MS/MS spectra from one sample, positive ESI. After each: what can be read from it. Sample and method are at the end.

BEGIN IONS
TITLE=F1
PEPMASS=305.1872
305.186 999 C17H25N2O3+ (precursor)
180.101 801 C10H14NO2+
245.164 276 C15H21N2O+ loss of C2H4O2
166.087 267 C9H12NO2+
138.087 210
181.107 185
167.092 151
168.102 145 C9H14NO2+
258.102 113
303.163 110
136.100 107
162.091 104 C10H12NO+
221.141 97
301.077 97
245.070 94
125.020 91
179.108 88
257.091 88
273.097 88
165.089 85 C10H13O2+
246.066 85
124.076 82 C7H10NO+
140.107 82 C8H14NO+
164.106 82 C10H14NO+
173.104 82
193.138 82
291.185 82
139.093 79
END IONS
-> Ion formula C17H25N2O3+; adduct and structure open. A better scan would help confirm this. Elutes at 2.8 min.

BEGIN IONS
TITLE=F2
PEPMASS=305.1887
180.103 999 C10H14NO2+
305.187 544 C17H25N2O3+ (precursor)
245.166 220 C15H21N2O+ loss of C2H4O2
181.104 88
111.081 80 C7H11O+
166.087 79 C9H12NO2+
168.100 72 C9H14NO2+
181.046 60
287.138 57
167.092 52
263.130 52
173.108 47 C11H13N2+
286.171 37
251.163 36
140.105 35
174.071 35
244.111 35
301.075 34
123.083 33
245.069 31
290.181 31
157.062 30
175.121 30
187.122 30
204.978 30
228.026 30
END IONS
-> Ion formula C17H25N2O3+; adduct and structure open. A better scan would help confirm this. Elutes at 2.8 min.

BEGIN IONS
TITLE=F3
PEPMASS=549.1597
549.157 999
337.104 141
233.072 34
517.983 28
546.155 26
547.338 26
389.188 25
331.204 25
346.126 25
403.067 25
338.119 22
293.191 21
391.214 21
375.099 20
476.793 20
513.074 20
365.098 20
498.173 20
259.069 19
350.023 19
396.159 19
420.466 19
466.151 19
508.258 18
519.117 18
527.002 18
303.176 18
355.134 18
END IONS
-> Ion formula probably C24H30NaO13+. This ion alone may not settle the call. Elutes at 2.9 min.

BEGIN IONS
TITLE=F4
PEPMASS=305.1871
305.187 999 C17H25N2O3+ (precursor)
180.101 889 C10H14NO2+
245.164 437 C15H21N2O+ loss of C2H4O2
166.086 287 C9H12NO2+
138.090 234 C8H12NO+
181.104 110
136.073 65
168.100 61 C9H14NO2+
287.177 49 C17H23N2O2+ loss of H2O
169.105 48
180.037 48
280.180 44
137.044 43
264.108 43
295.675 43
126.088 42
182.058 41
208.003 41
234.095 41
273.021 39
84.077 37
258.123 37
260.172 37
267.088 36
163.093 35
257.110 35
149.058 34
259.081 34
END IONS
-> Ion formula probably C17H25N2O3+. Elutes at 2.9 min.

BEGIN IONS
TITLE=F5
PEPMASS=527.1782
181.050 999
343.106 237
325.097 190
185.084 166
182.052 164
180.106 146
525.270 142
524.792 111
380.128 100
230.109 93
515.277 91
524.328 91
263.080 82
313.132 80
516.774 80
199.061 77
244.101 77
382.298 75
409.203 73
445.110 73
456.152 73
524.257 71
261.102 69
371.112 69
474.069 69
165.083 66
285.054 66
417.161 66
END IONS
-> Ion formula probably C24H31O13+. A better scan would help confirm this. Elutes at 2.9 min.

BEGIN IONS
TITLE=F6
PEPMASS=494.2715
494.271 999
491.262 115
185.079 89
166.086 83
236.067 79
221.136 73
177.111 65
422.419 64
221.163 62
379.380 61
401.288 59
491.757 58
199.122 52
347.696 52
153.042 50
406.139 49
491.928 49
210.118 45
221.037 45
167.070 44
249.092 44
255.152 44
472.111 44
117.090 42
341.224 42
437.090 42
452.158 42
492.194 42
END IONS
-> Ion formula probably C26H40NO8+. This ion alone may not settle the call. Elutes at 2.9 min.

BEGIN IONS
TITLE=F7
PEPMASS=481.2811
445.258 999 C26H37O6+ loss of 2 H2O
411.254 419
446.263 336
427.246 261 C26H35O5+ loss of 3 H2O
409.239 212 C26H33O4+ loss of H8O4
447.276 179
463.277 175
325.185 169 C14H29O8+
430.272 167
307.170 166 C14H27O7+
343.190 155
429.267 140
211.114 137
393.243 134
308.173 131
180.098 127
243.134 113
389.242 105
428.253 101
401.140 99
227.144 95
329.213 93 C21H29O3+
387.249 93 C24H35O4+ loss of C2H6O4
369.203 92 C23H29O4+
235.158 87
326.183 87
385.233 83 C24H33O4+ loss of C2H8O4
271.174 81
END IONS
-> Likely formula C26H40O8 ([M+H]+, ion C26H41O8+). A better scan would help confirm this. Elutes at 3.1 min.

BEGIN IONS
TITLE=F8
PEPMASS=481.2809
481.280 999 C26H41O8+ (precursor)
463.268 722 C26H39O7+ loss of H2O
427.250 421 C26H35O5+ loss of 3 H2O
464.277 375
421.256 218 C24H37O6+ loss of C2H4O2
403.249 147 C24H35O5+ loss of C2H6O3
445.254 138 C26H37O6+ loss of 2 H2O
428.253 117
367.203 113
409.246 111
99.041 107
243.140 96
321.225 90 C16H33O6+
329.174 90
251.139 86
287.202 81 C19H27O2+
279.136 80
307.166 80
385.240 78
180.106 75
271.169 75 C18H23O2+
305.201 74
341.218 74 C15H33O8+
381.250 72 C18H37O8+
219.137 71 C14H19O2+
368.202 69
101.060 68 C5H9O2+
325.170 66
END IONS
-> Likely formula C26H40O8 ([M+H]+, ion C26H41O8+). A better scan would help confirm this. Elutes at 3.2 min.

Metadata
Organism or sample type: Homo sapiens
MS platform: maXis
Clinical group: healthy
Material: feces
Dataset: DrugMetabolism
Repository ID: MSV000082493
